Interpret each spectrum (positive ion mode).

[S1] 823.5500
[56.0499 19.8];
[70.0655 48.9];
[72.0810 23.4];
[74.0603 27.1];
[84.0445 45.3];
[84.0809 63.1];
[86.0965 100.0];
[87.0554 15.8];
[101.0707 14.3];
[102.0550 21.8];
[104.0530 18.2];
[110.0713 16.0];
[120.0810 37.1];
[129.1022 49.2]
By mass alone: 120.0810 C8H10N+, 110.0713 C5H8N3+, 102.0550 C4H8NO2+, 101.0707 C4H9N2O+, 87.0554 C3H7N2O+, 86.0965 C5H12N+, 84.0809 C5H10N+, 84.0445 C4H6NO+, 74.0603 C3H8NO+, 72.0810 C4H10N+, 70.0655 C4H8N+, 56.0499 C3H6N+. Possible markers: 120.0810 (phenylalanine immonium), 110.0713 (histidine immonium), 86.0965 (leucine or isoleucine immonium). No formula scored well. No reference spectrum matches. tR 4.3 min.

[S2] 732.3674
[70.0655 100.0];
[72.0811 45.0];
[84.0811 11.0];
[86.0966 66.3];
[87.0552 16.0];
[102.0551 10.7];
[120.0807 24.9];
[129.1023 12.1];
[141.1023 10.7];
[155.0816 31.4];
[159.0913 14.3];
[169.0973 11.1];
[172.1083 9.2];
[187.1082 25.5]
By mass alone: 172.1083 C7H14N3O2+, 169.0973 C8H13N2O2+, 159.0913 C10H11N2+, 155.0816 C7H11N2O2+, 141.1023 C7H13N2O+, 120.0807 C8H10N+, 102.0551 C4H8NO2+, 87.0552 C3H7N2O+, 86.0966 C5H12N+, 84.0811 C5H10N+, 72.0811 C4H10N+, 70.0655 C4H8N+. Possible markers: 120.0807 (phenylalanine immonium), 86.0966 (leucine or isoleucine immonium), 70.0655 (proline immonium). No formula scored well. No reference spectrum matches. tR 2.8 min.

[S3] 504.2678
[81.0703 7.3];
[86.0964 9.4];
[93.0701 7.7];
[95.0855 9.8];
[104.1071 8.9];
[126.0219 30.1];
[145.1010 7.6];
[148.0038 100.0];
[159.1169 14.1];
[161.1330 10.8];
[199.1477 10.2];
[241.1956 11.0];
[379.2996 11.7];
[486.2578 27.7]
Precursor loses H2O to 486.2578. By mass alone: 161.1330 C12H17+, 159.1169 C12H15+, 145.1010 C11H13+, 104.1071 C5H14NO+, 95.0855 C7H11+, 93.0701 C7H9+, 86.0964 C5H12N+, 81.0703 C6H9+. No formula scored well. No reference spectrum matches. tR 4.4 min.

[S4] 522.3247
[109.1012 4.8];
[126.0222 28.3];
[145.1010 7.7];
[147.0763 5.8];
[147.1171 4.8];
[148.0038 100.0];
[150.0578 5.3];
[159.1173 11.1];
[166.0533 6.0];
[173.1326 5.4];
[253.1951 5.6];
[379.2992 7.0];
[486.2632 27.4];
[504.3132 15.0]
Precursor loses H2O to 504.3132. By mass alone: 173.1326 C13H17+, 159.1173 C12H15+, 147.0763 C5H11N2O3+, 145.1010 C11H13+. No formula scored well. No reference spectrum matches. tR 4.8 min.

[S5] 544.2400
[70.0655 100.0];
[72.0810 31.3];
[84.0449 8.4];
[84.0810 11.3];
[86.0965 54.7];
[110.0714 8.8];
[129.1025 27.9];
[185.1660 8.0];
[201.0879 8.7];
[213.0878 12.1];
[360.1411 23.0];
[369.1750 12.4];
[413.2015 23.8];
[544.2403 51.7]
Likely formula C21H39N5O8S ([M+Na]+, ion C21H39N5NaO8S+). This ion alone may not settle the call. tR 1.5 min.
Assigned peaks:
70.0655: C4H8N+
72.0810: C4H10N+
84.0449: C4H6NO+
84.0810: C5H10N+
86.0965: C5H12N+
110.0714: C5H8N3+
413.2015: C16H30N4NaO7+
544.2403: C21H39N5NaO8S+ precursor

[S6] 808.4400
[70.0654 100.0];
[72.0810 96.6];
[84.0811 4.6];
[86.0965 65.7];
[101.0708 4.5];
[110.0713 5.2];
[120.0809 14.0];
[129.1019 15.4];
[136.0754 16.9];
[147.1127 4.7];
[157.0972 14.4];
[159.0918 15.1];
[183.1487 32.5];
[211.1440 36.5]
By mass alone: 159.0918 C10H11N2+, 157.0972 C7H13N2O2+, 120.0809 C8H10N+, 110.0713 C5H8N3+, 86.0965 C5H12N+, 72.0810 C4H10N+, 70.0654 C4H8N+. Possible markers: 159.0918 (tryptophan immonium), 86.0965 (leucine or isoleucine immonium), 70.0654 (proline immonium). No formula scored well. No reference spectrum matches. tR 3.8 min.

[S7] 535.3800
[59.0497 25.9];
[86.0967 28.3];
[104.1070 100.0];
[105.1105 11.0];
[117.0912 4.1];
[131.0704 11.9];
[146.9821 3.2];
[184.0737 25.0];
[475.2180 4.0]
By mass alone: 131.0704 C6H11O3+, 104.1070 C5H14NO+, 86.0967 C5H12N+, 59.0497 C3H7O+. Possible markers: 104.1070 (choline). No formula scored well. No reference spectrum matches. tR 6.5 min.

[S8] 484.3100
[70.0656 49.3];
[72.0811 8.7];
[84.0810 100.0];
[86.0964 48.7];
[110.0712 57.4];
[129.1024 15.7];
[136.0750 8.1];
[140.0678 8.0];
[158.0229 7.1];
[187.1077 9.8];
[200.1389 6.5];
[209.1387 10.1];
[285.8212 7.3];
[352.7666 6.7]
By mass alone: 110.0712 C5H8N3+, 86.0964 C5H12N+, 84.0810 C5H10N+, 72.0811 C4H10N+, 70.0656 C4H8N+. Possible markers: 110.0712 (histidine immonium), 86.0964 (leucine or isoleucine immonium), 84.0810 (lysine or pipecolate immonium). No formula scored well. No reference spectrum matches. tR 1.6 min.

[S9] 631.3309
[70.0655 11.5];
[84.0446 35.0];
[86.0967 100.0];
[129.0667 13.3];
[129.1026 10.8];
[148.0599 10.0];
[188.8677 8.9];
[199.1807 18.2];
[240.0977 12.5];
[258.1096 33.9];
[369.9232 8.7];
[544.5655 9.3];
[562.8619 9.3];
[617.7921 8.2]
By mass alone: 86.0967 C5H12N+, 84.0446 C4H6NO+, 70.0655 C4H8N+. Possible markers: 86.0967 (leucine or isoleucine immonium), 84.0446 (glutamate or glutamine fragment). No formula scored well. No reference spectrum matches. tR 1.4 min.

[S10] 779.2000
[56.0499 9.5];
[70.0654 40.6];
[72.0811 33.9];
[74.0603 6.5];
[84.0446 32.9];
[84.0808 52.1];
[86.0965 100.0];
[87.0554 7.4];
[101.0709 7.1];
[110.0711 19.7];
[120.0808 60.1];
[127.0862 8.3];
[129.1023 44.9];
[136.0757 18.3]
By mass alone: 136.0757 C8H10NO+, 120.0808 C8H10N+, 110.0711 C5H8N3+, 101.0709 C4H9N2O+, 87.0554 C3H7N2O+, 86.0965 C5H12N+, 84.0808 C5H10N+, 84.0446 C4H6NO+, 74.0603 C3H8NO+, 72.0811 C4H10N+, 70.0654 C4H8N+, 56.0499 C3H6N+. Possible markers: 136.0757 (tyrosine immonium), 120.0808 (phenylalanine immonium), 110.0711 (histidine immonium). No formula scored well. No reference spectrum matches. tR 4.5 min.

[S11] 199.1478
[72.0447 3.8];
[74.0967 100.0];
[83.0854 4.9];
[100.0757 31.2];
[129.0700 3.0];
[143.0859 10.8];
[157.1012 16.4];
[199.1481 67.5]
Ion formula C15H19+; adduct and structure open. A better scan would help confirm this. Much of the strong signal is not assigned to this ion. tR 5.5 min.

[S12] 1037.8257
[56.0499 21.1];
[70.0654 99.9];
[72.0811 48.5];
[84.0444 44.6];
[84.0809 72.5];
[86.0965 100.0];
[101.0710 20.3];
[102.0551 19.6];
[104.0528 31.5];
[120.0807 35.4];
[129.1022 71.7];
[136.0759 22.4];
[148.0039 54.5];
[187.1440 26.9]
By mass alone: 136.0759 C8H10NO+, 120.0807 C8H10N+, 102.0551 C4H8NO2+, 101.0710 C4H9N2O+, 86.0965 C5H12N+, 84.0809 C5H10N+, 84.0444 C4H6NO+, 72.0811 C4H10N+, 70.0654 C4H8N+, 56.0499 C3H6N+. Possible markers: 136.0759 (tyrosine immonium), 120.0807 (phenylalanine immonium), 86.0965 (leucine or isoleucine immonium). No formula scored well. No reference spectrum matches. tR 4.3 min.

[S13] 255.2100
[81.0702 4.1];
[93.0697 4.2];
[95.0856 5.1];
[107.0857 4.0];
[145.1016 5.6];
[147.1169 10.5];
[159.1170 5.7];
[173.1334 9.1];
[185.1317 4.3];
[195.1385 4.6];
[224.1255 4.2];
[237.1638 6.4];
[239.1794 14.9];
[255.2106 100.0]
Ion formula probably C19H27+. tR 5.4 min.
Assigned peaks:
81.0702: C6H9+
93.0697: C7H9+
95.0856: C7H11+
107.0857: C8H11+
145.1016: C11H13+
147.1169: C11H15+
159.1170: C12H15+ loss of C7H12
173.1334: C13H17+ loss of C6H10
185.1317: C14H17+ loss of C5H10
239.1794: C18H23+ loss of CH4
255.2106: C19H27+ precursor

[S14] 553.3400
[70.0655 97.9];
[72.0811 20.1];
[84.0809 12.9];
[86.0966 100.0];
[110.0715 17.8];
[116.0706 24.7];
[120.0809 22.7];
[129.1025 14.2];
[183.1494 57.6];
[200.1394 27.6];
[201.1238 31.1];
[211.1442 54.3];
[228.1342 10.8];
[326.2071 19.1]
By mass alone: 120.0809 C8H10N+, 116.0706 C5H10NO2+, 110.0715 C5H8N3+, 86.0966 C5H12N+, 84.0809 C5H10N+, 72.0811 C4H10N+, 70.0655 C4H8N+. Possible markers: 120.0809 (phenylalanine immonium), 110.0715 (histidine immonium), 86.0966 (leucine or isoleucine immonium). No formula scored well. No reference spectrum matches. tR 3.1 min.

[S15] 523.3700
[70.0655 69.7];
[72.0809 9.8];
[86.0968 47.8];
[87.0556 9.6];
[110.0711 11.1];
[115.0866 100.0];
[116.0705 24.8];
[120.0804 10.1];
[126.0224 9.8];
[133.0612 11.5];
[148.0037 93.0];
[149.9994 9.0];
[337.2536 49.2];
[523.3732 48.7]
By mass alone: 120.0804 C8H10N+, 116.0705 C5H10NO2+, 115.0866 C5H11N2O+, 110.0711 C5H8N3+, 87.0556 C3H7N2O+, 86.0968 C5H12N+, 72.0809 C4H10N+, 70.0655 C4H8N+. Possible markers: 86.0968 (leucine or isoleucine immonium), 70.0655 (proline immonium). No formula scored well. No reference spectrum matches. tR 3.9 min.

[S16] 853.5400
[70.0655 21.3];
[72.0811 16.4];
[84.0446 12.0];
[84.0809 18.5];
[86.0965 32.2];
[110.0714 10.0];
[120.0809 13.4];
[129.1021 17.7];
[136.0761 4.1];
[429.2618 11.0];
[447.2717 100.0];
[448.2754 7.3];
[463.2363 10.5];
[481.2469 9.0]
By mass alone: 120.0809 C8H10N+, 110.0714 C5H8N3+, 86.0965 C5H12N+, 84.0809 C5H10N+, 84.0446 C4H6NO+, 72.0811 C4H10N+, 70.0655 C4H8N+. Possible markers: 86.0965 (leucine or isoleucine immonium), 84.0809 (lysine or pipecolate immonium), 70.0655 (proline immonium). No formula scored well. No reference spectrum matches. tR 4.6 min.

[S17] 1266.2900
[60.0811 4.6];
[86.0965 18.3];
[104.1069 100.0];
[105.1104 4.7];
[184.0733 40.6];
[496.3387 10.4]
By mass alone: 104.1069 C5H14NO+, 86.0965 C5H12N+. Possible markers: 104.1069 (choline). No formula scored well. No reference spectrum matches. tR 6.2 min.

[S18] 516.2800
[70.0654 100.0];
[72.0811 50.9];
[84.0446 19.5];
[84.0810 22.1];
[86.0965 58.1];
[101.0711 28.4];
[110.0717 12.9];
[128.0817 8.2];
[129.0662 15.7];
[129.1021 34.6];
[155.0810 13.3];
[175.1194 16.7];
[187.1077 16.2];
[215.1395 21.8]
By mass alone: 129.0662 C5H9N2O2+, 128.0817 C5H10N3O+, 101.0711 C4H9N2O+, 86.0965 C5H12N+, 84.0810 C5H10N+, 84.0446 C4H6NO+, 72.0811 C4H10N+, 70.0654 C4H8N+. Possible markers: 86.0965 (leucine or isoleucine immonium), 84.0810 (lysine or pipecolate immonium), 84.0446 (glutamate or glutamine fragment). No formula scored well. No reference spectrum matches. tR 0.7 min.

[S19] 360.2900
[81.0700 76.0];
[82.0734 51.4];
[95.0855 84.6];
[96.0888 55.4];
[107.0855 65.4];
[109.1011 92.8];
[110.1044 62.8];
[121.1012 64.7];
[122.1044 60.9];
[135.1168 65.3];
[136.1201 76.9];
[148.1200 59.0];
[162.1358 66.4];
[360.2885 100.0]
By mass alone: 135.1168 C10H15+, 121.1012 C9H13+, 109.1011 C8H13+, 107.0855 C8H11+, 95.0855 C7H11+, 81.0700 C6H9+. No formula scored well. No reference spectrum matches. tR 5.6 min.

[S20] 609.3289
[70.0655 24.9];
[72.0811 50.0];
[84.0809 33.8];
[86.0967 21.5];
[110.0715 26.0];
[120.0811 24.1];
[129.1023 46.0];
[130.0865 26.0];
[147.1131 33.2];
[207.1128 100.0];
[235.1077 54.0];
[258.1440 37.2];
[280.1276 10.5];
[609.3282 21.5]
By mass alone: 147.1131 C6H15N2O2+, 130.0865 C6H12NO2+, 120.0811 C8H10N+, 110.0715 C5H8N3+, 86.0967 C5H12N+, 84.0809 C5H10N+, 72.0811 C4H10N+, 70.0655 C4H8N+. Possible markers: 120.0811 (phenylalanine immonium), 110.0715 (histidine immonium), 86.0967 (leucine or isoleucine immonium). No formula scored well. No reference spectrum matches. tR 0.7 min.

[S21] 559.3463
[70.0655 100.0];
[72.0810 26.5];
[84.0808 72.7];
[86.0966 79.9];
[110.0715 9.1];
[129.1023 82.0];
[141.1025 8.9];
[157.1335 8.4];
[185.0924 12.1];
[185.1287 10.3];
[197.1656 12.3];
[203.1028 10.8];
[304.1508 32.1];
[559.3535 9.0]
Ion formula probably C25H47N6O8+. tR 1.5 min.
Assigned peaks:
70.0655: C4H8N+
72.0810: C4H10N+
84.0808: C5H10N+
86.0966: C5H12N+
110.0715: C5H8N3+
141.1025: C7H13N2O+
157.1335: C8H17N2O+
185.0924: C8H13N2O3+
185.1287: C9H17N2O2+
197.1656: C11H21N2O+
203.1028: C8H15N2O4+
304.1508: C12H22N3O6+

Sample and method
Organism: Mus musculus
MS platform: Q Exactive
Extract: methanol-water (1:1)
Material: jejunum
Method: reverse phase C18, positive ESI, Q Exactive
Title: ABX 3D Mouse Plates 1-16
